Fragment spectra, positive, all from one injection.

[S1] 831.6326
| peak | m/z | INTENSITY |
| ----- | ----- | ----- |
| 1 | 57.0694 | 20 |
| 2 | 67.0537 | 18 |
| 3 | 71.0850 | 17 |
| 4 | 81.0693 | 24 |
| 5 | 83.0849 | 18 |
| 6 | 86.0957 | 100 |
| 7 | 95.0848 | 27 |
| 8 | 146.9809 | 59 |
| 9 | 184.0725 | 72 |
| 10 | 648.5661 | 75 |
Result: A weak lead: SM 42:4;O2, C47H89N2O6P, [M+Na]+. (p = 0.62). Elutes at 928 s.
Peak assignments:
146.9809 C2H5NaO4P+
95.0848 C7H11+
86.0957 C5H12N+
83.0849 C6H11+
81.0693 C6H9+
71.0850 C5H11+
67.0537 C5H7+
57.0694 C4H9+

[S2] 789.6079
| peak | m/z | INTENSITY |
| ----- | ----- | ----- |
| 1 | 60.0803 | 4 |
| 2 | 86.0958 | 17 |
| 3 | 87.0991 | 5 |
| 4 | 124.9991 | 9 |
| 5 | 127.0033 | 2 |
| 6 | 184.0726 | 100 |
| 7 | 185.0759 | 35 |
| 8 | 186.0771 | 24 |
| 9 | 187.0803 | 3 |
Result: Best ion formula, uncertain: C43H86N2O8P+. This ion alone may not settle the call. (p = 0.70). Elutes at 914 s.
Peak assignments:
184.0726 C5H15NO4P+
124.9991 C2H6O4P+
86.0958 C5H12N+
60.0803 C3H10N+

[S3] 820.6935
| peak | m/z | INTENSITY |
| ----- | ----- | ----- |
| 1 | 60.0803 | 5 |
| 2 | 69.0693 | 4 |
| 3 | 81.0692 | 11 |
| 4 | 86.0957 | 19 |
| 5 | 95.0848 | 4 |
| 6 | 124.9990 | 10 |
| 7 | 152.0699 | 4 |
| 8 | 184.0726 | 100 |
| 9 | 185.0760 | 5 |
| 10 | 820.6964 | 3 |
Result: By mass alone: 86.0957 C5H12N+, 81.0692 C6H9+. Elutes at 957 s.

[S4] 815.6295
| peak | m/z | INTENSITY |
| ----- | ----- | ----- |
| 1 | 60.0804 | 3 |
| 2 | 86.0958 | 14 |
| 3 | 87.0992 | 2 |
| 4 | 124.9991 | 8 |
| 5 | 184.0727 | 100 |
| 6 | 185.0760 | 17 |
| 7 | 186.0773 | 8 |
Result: A weak lead: PC 38:2, C46H88NO8P, [M+H]+. The selected precursor is its M+1 isotope peak. (p = 0.60). Elutes at 945 s.

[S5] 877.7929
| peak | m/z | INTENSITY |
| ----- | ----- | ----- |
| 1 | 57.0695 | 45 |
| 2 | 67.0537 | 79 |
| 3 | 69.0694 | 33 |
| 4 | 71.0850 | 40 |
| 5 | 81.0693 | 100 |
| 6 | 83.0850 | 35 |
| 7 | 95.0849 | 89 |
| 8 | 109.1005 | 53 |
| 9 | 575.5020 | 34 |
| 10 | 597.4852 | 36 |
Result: By mass alone: 109.1005 C8H13+, 95.0849 C7H11+, 83.0850 C6H11+, 81.0693 C6H9+, 71.0850 C5H11+, 69.0694 C5H9+, 67.0537 C5H7+, 57.0695 C4H9+. Elutes at 934 s.

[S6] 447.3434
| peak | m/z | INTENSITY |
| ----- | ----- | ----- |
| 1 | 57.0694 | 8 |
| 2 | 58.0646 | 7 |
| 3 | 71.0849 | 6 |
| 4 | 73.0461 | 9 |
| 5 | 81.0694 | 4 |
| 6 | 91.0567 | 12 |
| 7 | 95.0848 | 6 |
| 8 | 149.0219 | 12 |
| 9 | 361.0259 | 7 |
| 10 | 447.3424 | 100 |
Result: Composition C26H48NaO4+; not identified further. Elutes at 960 s.

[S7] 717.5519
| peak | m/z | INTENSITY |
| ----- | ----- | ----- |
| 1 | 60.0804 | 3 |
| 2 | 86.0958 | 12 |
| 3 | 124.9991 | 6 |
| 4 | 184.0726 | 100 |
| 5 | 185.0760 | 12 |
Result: Best ion formula, uncertain: C39H78N2O7P+. Elutes at 928 s.
Peak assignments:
184.0726 C5H15NO4P+
124.9991 C2H6O4P+
86.0958 C5H12N+

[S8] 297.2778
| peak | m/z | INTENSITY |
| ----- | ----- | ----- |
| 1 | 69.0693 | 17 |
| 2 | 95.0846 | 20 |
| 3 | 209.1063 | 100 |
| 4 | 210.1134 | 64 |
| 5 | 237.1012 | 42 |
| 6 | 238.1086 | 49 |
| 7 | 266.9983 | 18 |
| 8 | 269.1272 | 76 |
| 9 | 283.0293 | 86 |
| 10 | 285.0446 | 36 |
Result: Composition C19H37O2+; not identified further. Elutes at 915 s.

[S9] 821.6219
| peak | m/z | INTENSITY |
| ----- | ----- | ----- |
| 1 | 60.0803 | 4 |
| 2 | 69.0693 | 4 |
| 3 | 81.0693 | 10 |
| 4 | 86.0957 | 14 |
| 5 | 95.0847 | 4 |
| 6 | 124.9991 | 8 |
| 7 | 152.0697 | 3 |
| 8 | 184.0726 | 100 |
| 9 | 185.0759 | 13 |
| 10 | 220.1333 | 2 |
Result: Likely the lipid PC O-40:6 (C48H86NO7P, [M+H]+). The selected precursor is its M+1 isotope peak. (p = 0.79). Elutes at 960 s.

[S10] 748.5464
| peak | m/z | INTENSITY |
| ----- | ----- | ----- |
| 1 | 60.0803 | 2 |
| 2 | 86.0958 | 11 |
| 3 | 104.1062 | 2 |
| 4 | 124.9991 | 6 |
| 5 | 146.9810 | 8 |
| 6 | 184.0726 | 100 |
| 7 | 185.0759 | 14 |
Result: Likely the lipid PC 32:1;O (C40H78NO9P, [M+H]+). (p = 0.80). Elutes at 937 s.
Peak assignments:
184.0726 C5H15NO4P+
124.9991 C2H6O4P+
86.0958 C5H12N+

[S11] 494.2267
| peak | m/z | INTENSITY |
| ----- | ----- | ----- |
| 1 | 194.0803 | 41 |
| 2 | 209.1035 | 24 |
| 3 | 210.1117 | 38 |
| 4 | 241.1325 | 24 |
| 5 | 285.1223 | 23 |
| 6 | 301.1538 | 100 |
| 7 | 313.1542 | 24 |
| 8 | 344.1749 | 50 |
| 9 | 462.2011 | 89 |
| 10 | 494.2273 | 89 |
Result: Composition C27H32N3O6+; not identified further. Class: Tetrapyrroles and derivatives. (p = 0.92). Elutes at 917 s.
Peak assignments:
494.2273 C27H32N3O6+ precursor
344.1749 C24H24O2+•
313.1542 C21H19N3+•
285.1223 C16H17N2O3+
241.1325 C15H17N2O+
210.1117 C11H16NO3+
209.1035 C11H15NO3+•
194.0803 C10H12NO3+

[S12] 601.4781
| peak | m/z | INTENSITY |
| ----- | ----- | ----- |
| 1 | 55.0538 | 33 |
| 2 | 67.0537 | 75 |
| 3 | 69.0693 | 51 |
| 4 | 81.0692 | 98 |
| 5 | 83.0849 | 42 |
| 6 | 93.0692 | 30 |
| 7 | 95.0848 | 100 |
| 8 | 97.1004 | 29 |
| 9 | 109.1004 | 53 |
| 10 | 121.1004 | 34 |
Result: Best ion formula, uncertain: C36H66NaO5+. Elutes at 947 s.
Peak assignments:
121.1004 C9H13+
109.1004 C8H13+
97.1004 C7H13+
95.0848 C7H11+
93.0692 C7H9+
83.0849 C6H11+
81.0692 C6H9+
69.0693 C5H9+
67.0537 C5H7+
55.0538 C4H7+

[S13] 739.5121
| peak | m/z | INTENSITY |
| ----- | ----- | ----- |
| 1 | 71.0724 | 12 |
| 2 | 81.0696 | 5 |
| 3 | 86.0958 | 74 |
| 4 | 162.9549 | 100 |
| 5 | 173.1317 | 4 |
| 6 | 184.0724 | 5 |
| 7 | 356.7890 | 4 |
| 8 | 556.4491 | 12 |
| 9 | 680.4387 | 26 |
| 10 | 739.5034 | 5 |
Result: Likely the lipid SM 34:2;O2 (C39H77N2O6P, [M+K]+). This ion alone may not settle the call. (p = 0.77). Elutes at 954 s.
Peak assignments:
739.5034 C39H77KN2O6P+ precursor
680.4387 C36H68KNO6P+ (loss of C3H9N)
173.1317 C13H17+
162.9549 C2H5KO4P+
86.0958 C5H12N+
81.0696 C6H9+

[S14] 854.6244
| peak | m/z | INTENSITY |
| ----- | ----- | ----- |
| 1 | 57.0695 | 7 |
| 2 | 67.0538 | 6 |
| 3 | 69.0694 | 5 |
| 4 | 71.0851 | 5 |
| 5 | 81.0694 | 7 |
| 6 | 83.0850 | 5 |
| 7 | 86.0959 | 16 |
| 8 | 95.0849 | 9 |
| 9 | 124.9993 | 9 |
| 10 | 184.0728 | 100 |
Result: Best ion formula, uncertain: C48H89NO9P+. This ion alone may not settle the call. (p = 0.64). Elutes at 946 s.
Peak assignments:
184.0728 C5H15NO4P+
124.9993 C2H6O4P+
95.0849 C7H11+
86.0959 C5H12N+
83.0850 C6H11+
81.0694 C6H9+
71.0851 C5H11+
69.0694 C5H9+
67.0538 C5H7+
57.0695 C4H9+

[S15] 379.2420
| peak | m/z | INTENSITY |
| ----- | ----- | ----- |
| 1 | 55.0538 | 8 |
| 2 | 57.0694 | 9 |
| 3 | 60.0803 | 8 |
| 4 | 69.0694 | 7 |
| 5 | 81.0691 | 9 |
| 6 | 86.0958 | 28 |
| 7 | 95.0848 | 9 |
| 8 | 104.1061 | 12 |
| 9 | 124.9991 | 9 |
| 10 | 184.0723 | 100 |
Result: By mass alone: 104.1061 C5H14NO+, 95.0848 C7H11+, 86.0958 C5H12N+, 81.0691 C6H9+, 69.0694 C5H9+, 60.0803 C3H10N+, 57.0694 C4H9+, 55.0538 C4H7+. Elutes at 955 s.

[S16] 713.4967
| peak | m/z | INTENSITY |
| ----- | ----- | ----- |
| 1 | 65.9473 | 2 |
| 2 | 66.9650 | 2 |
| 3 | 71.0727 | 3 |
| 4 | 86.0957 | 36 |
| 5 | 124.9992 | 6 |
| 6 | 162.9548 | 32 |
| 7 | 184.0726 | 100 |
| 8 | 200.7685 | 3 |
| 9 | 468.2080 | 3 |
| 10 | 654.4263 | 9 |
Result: A weak lead: SM 32:1;O2, C37H75N2O6P, [M+K]+. This scan alone may not settle the call. (p = 0.67). Elutes at 942 s.
Peak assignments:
162.9548 C2H5KO4P+
86.0957 C5H12N+

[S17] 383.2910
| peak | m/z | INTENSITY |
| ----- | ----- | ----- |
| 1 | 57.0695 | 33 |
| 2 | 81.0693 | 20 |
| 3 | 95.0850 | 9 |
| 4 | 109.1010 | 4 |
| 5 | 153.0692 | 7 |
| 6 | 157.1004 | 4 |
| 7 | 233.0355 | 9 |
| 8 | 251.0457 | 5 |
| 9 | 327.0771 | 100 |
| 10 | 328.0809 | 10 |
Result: Composition C24H40NaO2+; not identified further. This ion alone may not settle the call. Some main peaks are unassigned, so the spectrum may be mixed. Elutes at 934 s.

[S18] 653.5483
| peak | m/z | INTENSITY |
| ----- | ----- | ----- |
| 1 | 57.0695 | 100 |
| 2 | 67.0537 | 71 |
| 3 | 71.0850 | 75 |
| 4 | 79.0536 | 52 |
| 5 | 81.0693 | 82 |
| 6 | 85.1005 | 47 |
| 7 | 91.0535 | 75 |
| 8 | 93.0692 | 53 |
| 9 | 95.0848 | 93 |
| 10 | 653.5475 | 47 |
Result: C43H73O4+; most likely C43H74O5 as [M+H-H2O]+. No structure assigned. Class: Glycerolipids. (p = 0.88). Elutes at 938 s.
Peak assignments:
653.5475 C43H73O4+ precursor
95.0848 C7H11+
93.0692 C7H9+
91.0535 C7H7+
85.1005 C6H13+
81.0693 C6H9+
79.0536 C6H7+
71.0850 C5H11+
67.0537 C5H7+
57.0695 C4H9+

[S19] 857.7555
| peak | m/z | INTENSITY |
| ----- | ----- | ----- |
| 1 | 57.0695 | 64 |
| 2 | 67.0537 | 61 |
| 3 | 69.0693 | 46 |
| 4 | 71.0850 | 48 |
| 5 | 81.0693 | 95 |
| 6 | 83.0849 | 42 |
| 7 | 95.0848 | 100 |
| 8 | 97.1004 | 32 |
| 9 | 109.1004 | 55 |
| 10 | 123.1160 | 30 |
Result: C55H101O6+; most likely C55H100O6 as [M+H]+. No structure assigned. (p = 0.82). Elutes at 964 s.
Peak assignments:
123.1160 C9H15+
109.1004 C8H13+
97.1004 C7H13+
95.0848 C7H11+
83.0849 C6H11+
81.0693 C6H9+
71.0850 C5H11+
69.0693 C5H9+
67.0537 C5H7+
57.0695 C4H9+

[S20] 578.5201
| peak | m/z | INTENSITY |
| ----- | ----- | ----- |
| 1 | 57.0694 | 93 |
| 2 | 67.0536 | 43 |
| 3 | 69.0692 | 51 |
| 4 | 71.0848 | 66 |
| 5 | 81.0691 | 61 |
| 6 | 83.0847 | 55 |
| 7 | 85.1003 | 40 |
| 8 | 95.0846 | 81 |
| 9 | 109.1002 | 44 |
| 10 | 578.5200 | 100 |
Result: Best ion formula, uncertain: C37H69O4+. Elutes at 938 s.

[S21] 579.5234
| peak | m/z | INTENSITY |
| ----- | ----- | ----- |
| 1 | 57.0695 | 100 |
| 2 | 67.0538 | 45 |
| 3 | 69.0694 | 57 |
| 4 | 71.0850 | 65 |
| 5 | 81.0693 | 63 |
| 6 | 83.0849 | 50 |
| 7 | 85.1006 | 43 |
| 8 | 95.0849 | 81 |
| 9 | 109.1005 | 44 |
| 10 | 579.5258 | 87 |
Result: Candidate ion formulas, none certain: C39H67N2O+, score 0.13. By mass alone: 109.1005 C8H13+, 95.0849 C7H11+, 85.1006 C6H13+, 83.0849 C6H11+, 81.0693 C6H9+, 71.0850 C5H11+, 69.0694 C5H9+, 67.0538 C5H7+, 57.0695 C4H9+. Elutes at 950 s.

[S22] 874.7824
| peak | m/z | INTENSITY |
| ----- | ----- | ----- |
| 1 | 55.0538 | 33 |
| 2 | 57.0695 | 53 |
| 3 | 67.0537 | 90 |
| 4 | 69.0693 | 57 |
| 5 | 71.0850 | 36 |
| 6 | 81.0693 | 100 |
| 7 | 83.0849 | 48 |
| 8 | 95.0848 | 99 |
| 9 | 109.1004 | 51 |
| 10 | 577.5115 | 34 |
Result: Best ion formula, uncertain: C55H104NO6+. Elutes at 962 s.
Peak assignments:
109.1004 C8H13+
95.0848 C7H11+
83.0849 C6H11+
81.0693 C6H9+
71.0850 C5H11+
69.0693 C5H9+
67.0537 C5H7+
57.0695 C4H9+
55.0538 C4H7+

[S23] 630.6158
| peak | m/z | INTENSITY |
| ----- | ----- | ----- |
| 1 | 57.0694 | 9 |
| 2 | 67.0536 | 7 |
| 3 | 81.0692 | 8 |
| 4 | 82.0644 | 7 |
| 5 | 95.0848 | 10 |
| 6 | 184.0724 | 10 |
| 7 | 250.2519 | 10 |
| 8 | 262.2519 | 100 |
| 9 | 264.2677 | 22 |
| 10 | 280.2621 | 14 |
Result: Likely the lipid Cer 42:2;O2 (C42H81NO3, [M+H-H2O]+). (p = 0.71). Elutes at 962 s.
Peak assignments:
280.2621 C18H34NO+
264.2677 C18H34N+
262.2519 C18H32N+
250.2519 C17H32N+
95.0848 C7H11+
82.0644 C5H8N+
81.0692 C6H9+
67.0536 C5H7+
57.0694 C4H9+

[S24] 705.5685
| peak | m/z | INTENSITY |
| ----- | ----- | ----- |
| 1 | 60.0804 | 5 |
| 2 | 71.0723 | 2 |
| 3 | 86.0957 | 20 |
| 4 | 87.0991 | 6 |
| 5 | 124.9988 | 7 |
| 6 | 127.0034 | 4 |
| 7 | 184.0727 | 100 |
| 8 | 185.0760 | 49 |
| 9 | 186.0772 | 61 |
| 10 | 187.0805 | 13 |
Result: By mass alone: 86.0957 C5H12N+, 60.0804 C3H10N+. Elutes at 954 s.

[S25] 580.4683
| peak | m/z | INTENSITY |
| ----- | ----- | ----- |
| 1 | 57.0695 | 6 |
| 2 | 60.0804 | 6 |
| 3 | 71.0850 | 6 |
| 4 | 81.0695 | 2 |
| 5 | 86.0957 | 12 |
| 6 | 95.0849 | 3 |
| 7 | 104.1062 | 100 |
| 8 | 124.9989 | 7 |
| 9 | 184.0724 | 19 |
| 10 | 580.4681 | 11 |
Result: C31H67NO6P+; most likely C31H66NO6P as [M+H]+. No structure assigned. Class: Glycerophospholipids. (p = 0.97). Elutes at 961 s.
Peak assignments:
580.4681 C31H67NO6P+ precursor
184.0724 C5H15NO4P+
124.9989 C2H6O4P+
104.1062 C5H14NO+
86.0957 C5H12N+
71.0850 C5H11+
60.0804 C3H10N+
57.0695 C4H9+

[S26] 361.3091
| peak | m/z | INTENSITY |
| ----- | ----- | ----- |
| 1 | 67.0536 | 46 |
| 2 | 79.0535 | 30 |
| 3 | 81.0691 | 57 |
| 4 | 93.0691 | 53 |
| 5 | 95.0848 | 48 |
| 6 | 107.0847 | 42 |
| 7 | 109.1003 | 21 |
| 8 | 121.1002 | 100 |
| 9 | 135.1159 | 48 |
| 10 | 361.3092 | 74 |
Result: Likely the lipid FA 24:4 (C24H40O2, [M+H]+). (p = 0.84). Elutes at 934 s.
Peak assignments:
361.3092 C24H41O2+ precursor
135.1159 C10H15+
121.1002 C9H13+
109.1003 C8H13+
107.0847 C8H11+
95.0848 C7H11+
93.0691 C7H9+
81.0691 C6H9+
79.0535 C6H7+
67.0536 C5H7+

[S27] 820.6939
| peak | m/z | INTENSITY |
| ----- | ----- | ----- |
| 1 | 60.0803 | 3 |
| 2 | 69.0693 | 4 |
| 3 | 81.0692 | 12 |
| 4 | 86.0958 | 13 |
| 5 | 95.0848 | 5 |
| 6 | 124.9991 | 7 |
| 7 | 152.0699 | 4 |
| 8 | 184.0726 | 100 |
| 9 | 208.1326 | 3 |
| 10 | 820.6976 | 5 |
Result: By mass alone: 86.0958 C5H12N+, 81.0692 C6H9+. Elutes at 933 s.

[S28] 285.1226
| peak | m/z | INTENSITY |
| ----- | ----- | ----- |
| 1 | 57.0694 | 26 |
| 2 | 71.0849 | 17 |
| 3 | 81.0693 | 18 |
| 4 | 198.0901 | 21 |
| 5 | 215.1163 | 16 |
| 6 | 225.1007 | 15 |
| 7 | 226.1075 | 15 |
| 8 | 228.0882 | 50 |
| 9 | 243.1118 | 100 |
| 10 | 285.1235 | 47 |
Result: C16H17N2O3+; most likely C16H16N2O3 as [M+H]+. No structure assigned. (p = 0.70). Elutes at 918 s.
Peak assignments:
285.1235 C16H17N2O3+ precursor
243.1118 C14H15N2O2+ (loss of C2H2O)
228.0882 C13H12N2O2+•
225.1007 C14H13N2O+ (loss of C2H4O2)
215.1163 C13H15N2O+ (loss of C3H2O2)
198.0901 C13H12NO+ (loss of C3H5NO2)
81.0693 C6H9+
71.0849 C5H11+
57.0694 C4H9+

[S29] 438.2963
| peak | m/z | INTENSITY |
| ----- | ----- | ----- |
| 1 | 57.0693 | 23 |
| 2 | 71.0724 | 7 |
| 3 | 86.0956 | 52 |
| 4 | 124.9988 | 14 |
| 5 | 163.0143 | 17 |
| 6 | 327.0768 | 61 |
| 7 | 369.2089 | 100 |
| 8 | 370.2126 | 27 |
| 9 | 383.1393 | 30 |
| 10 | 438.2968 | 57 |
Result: Composition C26H41NNaO3+; not identified further. This ion alone may not settle the call. Some main peaks are unassigned, so the spectrum may be mixed. Elutes at 934 s.

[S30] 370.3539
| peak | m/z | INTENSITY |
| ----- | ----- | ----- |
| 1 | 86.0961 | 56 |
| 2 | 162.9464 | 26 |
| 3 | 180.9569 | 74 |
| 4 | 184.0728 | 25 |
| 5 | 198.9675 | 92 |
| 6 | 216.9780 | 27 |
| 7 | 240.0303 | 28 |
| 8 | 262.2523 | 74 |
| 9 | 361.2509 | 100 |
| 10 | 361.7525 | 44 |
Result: By mass alone: 86.0961 C5H12N+. Elutes at 954 s.

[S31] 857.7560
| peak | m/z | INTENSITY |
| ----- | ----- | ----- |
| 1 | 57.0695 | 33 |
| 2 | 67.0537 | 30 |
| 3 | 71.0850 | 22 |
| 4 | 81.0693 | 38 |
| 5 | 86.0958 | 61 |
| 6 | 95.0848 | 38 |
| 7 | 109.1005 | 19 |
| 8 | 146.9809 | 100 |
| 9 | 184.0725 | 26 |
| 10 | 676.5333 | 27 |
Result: By mass alone: 109.1005 C8H13+, 95.0848 C7H11+, 86.0958 C5H12N+, 81.0693 C6H9+, 71.0850 C5H11+, 67.0537 C5H7+, 57.0695 C4H9+. Elutes at 929 s.

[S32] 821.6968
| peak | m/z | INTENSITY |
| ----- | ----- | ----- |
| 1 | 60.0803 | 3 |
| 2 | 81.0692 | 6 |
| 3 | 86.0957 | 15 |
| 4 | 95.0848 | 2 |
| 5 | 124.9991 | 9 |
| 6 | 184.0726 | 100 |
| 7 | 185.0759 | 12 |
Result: By mass alone: 86.0957 C5H12N+, 81.0692 C6H9+. Elutes at 945 s.

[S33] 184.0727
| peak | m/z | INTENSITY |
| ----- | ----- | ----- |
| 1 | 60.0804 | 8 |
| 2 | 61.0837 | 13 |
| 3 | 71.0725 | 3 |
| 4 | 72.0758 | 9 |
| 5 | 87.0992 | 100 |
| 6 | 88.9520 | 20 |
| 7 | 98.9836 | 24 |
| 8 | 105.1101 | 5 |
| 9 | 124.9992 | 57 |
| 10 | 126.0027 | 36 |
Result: Composition C5H15NO4P+; not identified further. Some main peaks are unassigned, so the spectrum may be mixed. Elutes at 941 s.

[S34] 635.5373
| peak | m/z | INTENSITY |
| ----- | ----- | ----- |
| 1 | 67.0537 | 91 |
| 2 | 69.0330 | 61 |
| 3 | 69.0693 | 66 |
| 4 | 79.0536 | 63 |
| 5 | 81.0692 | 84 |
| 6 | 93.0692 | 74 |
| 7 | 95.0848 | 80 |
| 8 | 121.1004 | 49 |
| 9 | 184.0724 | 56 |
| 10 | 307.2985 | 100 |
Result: By mass alone: 121.1004 C9H13+, 95.0848 C7H11+, 93.0692 C7H9+, 81.0692 C6H9+, 79.0536 C6H7+, 69.0693 C5H9+, 69.0330 C4H5O+, 67.0537 C5H7+. Elutes at 962 s.

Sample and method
Species: Homo sapiens
Instrument: Orbitrap Fusion Lumos
Study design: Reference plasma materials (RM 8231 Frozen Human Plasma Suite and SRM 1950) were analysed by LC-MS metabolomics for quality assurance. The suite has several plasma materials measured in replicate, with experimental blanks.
Sample metadata: material: plasma (NIST SRM 1950); extract: cold ethanol protein precipitation; method: C18 HSS T3, positive mode
Data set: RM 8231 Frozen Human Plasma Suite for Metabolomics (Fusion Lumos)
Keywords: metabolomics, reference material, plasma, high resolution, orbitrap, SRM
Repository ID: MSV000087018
